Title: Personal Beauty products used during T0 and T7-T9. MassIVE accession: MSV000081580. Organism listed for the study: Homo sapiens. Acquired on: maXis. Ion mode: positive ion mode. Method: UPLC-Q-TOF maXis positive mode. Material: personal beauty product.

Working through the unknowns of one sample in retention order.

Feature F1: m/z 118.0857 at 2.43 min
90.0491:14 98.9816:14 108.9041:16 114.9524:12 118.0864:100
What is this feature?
Tentative composition C5H12NO2+.

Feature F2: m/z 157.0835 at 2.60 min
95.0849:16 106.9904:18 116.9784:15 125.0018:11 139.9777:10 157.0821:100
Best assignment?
Tentative composition C6H14NaO3+. Another ion of the same compound would help confirm this.

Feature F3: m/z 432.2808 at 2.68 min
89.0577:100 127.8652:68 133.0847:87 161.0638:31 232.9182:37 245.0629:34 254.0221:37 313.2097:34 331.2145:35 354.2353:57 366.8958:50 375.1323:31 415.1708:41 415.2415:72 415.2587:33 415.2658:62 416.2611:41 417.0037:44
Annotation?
Ion formula C18H42NO10+; adduct and structure open. This scan alone may not settle the call. Some main peaks are unassigned, so the spectrum may be mixed.

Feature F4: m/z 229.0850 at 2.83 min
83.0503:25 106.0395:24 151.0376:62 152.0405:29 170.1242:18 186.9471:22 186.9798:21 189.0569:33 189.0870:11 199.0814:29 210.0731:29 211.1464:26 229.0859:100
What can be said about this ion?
Ion formula C14H13O3+; adduct and structure open. This scan alone may not settle the call. Some main peaks are unassigned, so the spectrum may be mixed.

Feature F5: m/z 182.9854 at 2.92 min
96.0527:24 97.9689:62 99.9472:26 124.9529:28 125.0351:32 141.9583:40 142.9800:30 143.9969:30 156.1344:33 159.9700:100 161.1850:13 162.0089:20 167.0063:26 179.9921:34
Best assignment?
Reads as inorganic or metal-containing ion. This scan alone may not settle the call. (p = 0.78)

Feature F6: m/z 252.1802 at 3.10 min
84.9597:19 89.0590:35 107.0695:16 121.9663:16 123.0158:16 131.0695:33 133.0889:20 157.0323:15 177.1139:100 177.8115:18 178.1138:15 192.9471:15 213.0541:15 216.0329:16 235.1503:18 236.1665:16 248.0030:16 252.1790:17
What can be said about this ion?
Tentative composition C11H26NO5+. This scan alone may not settle the call.

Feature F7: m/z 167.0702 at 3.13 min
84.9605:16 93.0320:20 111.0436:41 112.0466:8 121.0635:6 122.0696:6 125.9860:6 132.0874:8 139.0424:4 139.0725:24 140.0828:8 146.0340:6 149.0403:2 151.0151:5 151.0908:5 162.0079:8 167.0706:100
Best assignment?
Ion formula C9H11O3+; adduct and structure open. This scan alone may not settle the call.

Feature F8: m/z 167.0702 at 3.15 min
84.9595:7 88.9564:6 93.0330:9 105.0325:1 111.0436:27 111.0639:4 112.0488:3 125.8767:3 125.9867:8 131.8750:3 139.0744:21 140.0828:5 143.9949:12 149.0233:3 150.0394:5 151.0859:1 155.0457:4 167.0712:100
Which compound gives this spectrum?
Ion formula C9H11O3+; adduct and structure open. This scan alone may not settle the call.

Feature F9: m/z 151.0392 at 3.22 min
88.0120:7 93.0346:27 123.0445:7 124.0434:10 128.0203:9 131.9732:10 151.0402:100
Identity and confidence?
Peaks explained: 123.0445 C7H7O2+, 93.0346 C6H5O+. [M+H]+ of C8H6O3; best candidate, uncertain: Piperonal, O=Cc1ccc2c(c1)OCO2.

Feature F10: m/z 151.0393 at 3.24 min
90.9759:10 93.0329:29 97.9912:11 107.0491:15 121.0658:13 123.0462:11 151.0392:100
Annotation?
Fragments: 107.0491 C7H7O+, 93.0329 C6H5O+. [M+H]+ of C8H6O3; best candidate, uncertain: Piperonal, O=Cc1ccc2c(c1)OCO2.

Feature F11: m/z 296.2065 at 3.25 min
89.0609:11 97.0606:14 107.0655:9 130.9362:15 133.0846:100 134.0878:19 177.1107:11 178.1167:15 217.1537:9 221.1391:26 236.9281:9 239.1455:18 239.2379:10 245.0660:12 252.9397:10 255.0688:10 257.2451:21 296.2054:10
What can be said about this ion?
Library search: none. Ranked ion formulas (unconfirmed): C13H30NO6+ 0.10. By mass alone: 89.0609 C4H9O2+.

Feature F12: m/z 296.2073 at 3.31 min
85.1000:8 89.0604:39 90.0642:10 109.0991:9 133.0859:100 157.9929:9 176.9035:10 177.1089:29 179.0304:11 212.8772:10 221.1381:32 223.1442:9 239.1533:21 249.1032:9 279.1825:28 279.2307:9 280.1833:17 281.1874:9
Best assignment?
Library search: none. Ranked ion formulas (unconfirmed): C13H30NO6+ 0.62. Top candidate: [M+NH4]+ of C13H26O6. Under C13H30NO6+: fragments: 221.1381 C10H21O5+, 133.0859 C6H13O3+, 89.0604 C4H9O2+.

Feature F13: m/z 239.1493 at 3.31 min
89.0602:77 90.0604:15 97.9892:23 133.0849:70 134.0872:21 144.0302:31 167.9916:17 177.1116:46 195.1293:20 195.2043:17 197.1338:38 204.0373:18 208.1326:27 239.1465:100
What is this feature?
Assigned ions: 133.0849 C6H13O3+, 89.0602 C4H9O2+. [M+H]+ of C10H22O6; best candidate, uncertain: pentaethylene glycol, OCCOCCOCCOCCOCCO.

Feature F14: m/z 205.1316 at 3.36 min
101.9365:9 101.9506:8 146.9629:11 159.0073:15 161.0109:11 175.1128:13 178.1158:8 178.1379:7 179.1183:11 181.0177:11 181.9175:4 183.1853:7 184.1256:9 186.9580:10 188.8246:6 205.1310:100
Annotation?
Tentative composition C10H18N2NaO+. This scan alone may not settle the call.

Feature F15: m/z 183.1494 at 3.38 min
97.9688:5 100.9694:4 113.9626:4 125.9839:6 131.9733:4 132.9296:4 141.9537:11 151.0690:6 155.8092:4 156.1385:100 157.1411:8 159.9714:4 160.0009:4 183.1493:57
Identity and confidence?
C10H19N2O+; most likely C10H18N2O as [M+H]+. No structure assigned. This scan alone may not settle the call. (p = 0.86)
